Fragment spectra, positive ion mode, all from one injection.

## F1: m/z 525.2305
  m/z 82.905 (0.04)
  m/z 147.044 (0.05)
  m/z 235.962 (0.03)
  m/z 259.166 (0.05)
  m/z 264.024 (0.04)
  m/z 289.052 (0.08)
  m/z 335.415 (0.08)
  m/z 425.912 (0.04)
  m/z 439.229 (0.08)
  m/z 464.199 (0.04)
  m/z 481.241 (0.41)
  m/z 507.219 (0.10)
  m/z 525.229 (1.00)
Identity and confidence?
Best ion formula, uncertain: C24H38NaO11+. Eluted at 5.8 min.
Peaks: m/z 147.044 C9H7O2+; m/z 259.166 C15H24NaO2+; m/z 289.052 C9H14NaO9+; m/z 439.229 C21H36NaO8+ (C3H2O3 lost); m/z 481.241 C23H38NaO9+ (CO2 lost); m/z 507.219 C24H36NaO10+ (H2O lost); m/z 525.229 C24H38NaO11+ (precursor)

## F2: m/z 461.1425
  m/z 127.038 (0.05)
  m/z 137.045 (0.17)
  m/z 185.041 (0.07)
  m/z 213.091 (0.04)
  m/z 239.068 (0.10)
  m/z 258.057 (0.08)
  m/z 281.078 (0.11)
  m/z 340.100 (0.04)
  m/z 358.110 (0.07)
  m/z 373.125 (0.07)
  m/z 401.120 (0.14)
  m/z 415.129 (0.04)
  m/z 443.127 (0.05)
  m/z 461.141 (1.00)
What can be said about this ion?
Ion C21H26NaO10+, likely [M+Na]+ of C21H26O10; structure open. Eluted at 5.8 min.
Peaks: m/z 127.038 C6H7O3+; m/z 137.045 C4H9O5+; m/z 185.041 C6H10NaO5+; m/z 213.091 C14H13O2+; m/z 239.068 C13H12NaO3+; m/z 281.078 C15H14NaO4+ (C6H12O6 lost); m/z 373.125 C18H22NaO7+ (C3H4O3 lost); m/z 401.120 C19H22NaO8+ (C2H4O2 lost); m/z 461.141 C21H26NaO10+ (precursor)

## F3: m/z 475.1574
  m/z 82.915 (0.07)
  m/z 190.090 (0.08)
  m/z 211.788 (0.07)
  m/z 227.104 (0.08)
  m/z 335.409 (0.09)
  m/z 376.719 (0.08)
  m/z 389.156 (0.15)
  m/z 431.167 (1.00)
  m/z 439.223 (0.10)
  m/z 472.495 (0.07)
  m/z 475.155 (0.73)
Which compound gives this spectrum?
Mass differences fit CO2 to 431.167, C3H2O3 to 389.156. Eluted at 5.8 min.

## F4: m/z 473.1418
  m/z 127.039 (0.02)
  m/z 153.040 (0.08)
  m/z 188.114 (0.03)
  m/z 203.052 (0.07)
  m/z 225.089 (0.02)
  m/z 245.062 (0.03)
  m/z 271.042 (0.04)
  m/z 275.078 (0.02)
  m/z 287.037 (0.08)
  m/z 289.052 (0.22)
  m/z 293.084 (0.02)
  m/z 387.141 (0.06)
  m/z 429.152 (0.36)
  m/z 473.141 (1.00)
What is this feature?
Ion C22H26NaO10+, likely [M+Na]+ of C22H26O10; structure open. Eluted at 5.8 min.
Peaks: m/z 127.039 C6H7O3+; m/z 153.040 C4H9O6+; m/z 203.052 C6H12NaO6+; m/z 225.089 C13H14NaO2+; m/z 271.042 C9H12NaO8+; m/z 287.037 C9H12NaO9+ (C13H14O lost); m/z 289.052 C9H14NaO9+ (C13H12O lost); m/z 293.084 C9H18NaO9+ (C13H8O lost); m/z 387.141 C19H24NaO7+ (C3H2O3 lost); m/z 429.152 C21H26NaO8+ (CO2 lost); m/z 473.141 C22H26NaO10+ (precursor)

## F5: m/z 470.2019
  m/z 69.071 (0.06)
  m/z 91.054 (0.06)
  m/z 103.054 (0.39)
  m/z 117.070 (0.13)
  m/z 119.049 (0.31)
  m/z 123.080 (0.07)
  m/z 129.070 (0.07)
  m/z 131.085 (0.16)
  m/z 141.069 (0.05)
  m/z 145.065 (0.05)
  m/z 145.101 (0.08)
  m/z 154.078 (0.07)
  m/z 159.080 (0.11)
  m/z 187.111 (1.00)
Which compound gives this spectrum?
Best ion formula, uncertain: C22H32NO10+. Eluted at 5.8 min.
Peaks: m/z 69.071 C5H9+; m/z 91.054 C7H7+; m/z 103.054 C8H7+; m/z 117.070 C9H9+; m/z 119.049 C8H7O+; m/z 123.080 C8H11O+; m/z 129.070 C10H9+; m/z 131.085 C10H11+; m/z 141.069 C11H9+; m/z 145.065 C10H9O+; m/z 145.101 C11H13+; m/z 159.080 C11H11O+; m/z 187.111 C13H15O+

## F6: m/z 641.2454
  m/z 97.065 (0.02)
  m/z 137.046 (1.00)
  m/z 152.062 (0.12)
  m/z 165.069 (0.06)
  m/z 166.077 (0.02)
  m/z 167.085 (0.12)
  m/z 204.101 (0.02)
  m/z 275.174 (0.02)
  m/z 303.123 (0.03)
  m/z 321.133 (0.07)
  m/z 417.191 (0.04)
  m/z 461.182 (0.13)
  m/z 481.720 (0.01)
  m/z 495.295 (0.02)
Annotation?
Ranked ion formulas (unconfirmed): C31H45O10S2+ (89% of fragment height). Mass differences fit C6H12O6 to 461.182. Eluted at 5.8 min.

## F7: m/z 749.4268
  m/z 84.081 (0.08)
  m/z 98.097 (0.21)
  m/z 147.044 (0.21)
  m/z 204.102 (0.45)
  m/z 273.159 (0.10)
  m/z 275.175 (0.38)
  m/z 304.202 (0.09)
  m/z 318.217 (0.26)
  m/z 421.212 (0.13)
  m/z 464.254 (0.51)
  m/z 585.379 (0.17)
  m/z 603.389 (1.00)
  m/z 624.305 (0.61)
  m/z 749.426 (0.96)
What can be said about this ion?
Low-mass fragments fit 98.097 C6H12N+, 84.081 C5H10N+. Eluted at 5.8 min.

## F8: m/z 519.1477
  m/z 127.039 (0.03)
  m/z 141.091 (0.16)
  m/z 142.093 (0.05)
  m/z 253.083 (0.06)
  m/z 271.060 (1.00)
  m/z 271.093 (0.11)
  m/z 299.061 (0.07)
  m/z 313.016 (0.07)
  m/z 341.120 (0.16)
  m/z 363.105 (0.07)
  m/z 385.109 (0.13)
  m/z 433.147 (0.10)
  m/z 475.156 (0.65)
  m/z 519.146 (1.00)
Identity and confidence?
Ion C23H28NaO12+, likely [M+Na]+ of C23H28O12; structure open. Eluted at 5.8 min.
Peaks: m/z 141.091 C8H13O2+; m/z 253.083 C14H14NaO3+; m/z 271.060 C15H11O5+; m/z 299.061 C9H15O11+; m/z 313.016 C10H10NaO10+; m/z 341.120 C14H22NaO8+ (C9H6O4 lost); m/z 363.105 C16H20NaO8+ (C7H8O4 lost); m/z 433.147 C20H26NaO9+ (C3H2O3 lost); m/z 475.156 C22H28NaO10+ (CO2 lost); m/z 519.146 C23H28NaO12+ (precursor)

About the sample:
Organism or sample type: Chamaemelum nobile
Instrument: Orbitrap Fusion
Material: flower
Setting: botanical garden, adult live plants
Study: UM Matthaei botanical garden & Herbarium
